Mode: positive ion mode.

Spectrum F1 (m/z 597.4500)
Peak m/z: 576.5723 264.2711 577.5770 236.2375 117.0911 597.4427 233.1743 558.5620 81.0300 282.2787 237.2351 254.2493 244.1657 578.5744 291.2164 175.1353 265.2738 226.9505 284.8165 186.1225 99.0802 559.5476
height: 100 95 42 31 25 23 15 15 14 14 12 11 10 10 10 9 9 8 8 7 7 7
Ion formula probably C36H62NaO5+. This ion alone may not settle the call. Much of the strong signal is not assigned to this ion. Observed at 9.0 min.

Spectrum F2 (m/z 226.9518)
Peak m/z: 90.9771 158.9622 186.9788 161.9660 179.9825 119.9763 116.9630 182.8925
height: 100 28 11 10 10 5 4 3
Likely inorganic or metal-containing ion. (p = 0.80). Observed at 9.0 min.

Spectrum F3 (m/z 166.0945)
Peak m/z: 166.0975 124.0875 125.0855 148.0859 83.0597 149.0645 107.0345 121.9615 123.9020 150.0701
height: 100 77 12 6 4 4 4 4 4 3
Candidate ion formulas, none certain: C6H13N3NaO+ (58% of fragment height). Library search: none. Observed at 9.0 min.

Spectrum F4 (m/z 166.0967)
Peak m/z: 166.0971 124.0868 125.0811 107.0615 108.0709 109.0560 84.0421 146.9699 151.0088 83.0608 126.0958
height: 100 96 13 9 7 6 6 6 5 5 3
Mass differences fit C2H2O to 124.0868. Ion formula probably C8H12N3O+. This scan alone may not settle the call. (p = 0.64). Observed at 9.1 min.

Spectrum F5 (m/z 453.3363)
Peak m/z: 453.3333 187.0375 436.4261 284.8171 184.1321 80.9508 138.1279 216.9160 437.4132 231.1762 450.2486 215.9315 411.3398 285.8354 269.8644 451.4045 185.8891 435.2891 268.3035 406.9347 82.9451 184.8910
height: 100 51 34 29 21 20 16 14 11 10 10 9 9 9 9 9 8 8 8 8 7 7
Ion formula probably C30H45O3+. Observed at 9.1 min.

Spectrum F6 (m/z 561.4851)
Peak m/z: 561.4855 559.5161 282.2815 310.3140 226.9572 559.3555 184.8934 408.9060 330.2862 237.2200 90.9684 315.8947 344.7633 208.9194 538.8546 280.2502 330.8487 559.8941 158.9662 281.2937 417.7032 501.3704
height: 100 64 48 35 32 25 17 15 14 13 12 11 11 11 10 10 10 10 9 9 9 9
Composition C34H66NaO4+; not identified further. This ion alone may not settle the call. Much of the strong signal is not assigned to this ion. Observed at 9.1 min.

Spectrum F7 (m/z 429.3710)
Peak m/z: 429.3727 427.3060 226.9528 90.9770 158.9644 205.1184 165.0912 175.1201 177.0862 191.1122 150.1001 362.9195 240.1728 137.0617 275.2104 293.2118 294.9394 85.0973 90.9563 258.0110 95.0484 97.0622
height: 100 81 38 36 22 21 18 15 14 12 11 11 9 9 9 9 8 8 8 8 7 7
Composition C29H49O2+; not identified further. This scan alone may not settle the call. Much of the strong signal is not assigned to this ion. Observed at 9.1 min.

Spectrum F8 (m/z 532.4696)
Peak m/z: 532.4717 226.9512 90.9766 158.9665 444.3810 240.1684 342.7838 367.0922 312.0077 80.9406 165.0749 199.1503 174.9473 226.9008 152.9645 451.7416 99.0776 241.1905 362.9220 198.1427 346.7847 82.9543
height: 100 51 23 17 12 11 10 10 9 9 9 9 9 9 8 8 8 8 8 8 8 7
Composition C32H63NNaO3+; not identified further. This ion alone may not settle the call. Observed at 9.2 min.

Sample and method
Species: Homo sapiens
Acquired on: impact
This injection: material: feces; extract: ethanol-water (9:1); clinical group: healthy; method: C18 reverse phase, ESI positive, Maxis Impact HD; time: day 0
Title: Malawi Legume Study
Keywords: Stool, metabolomics
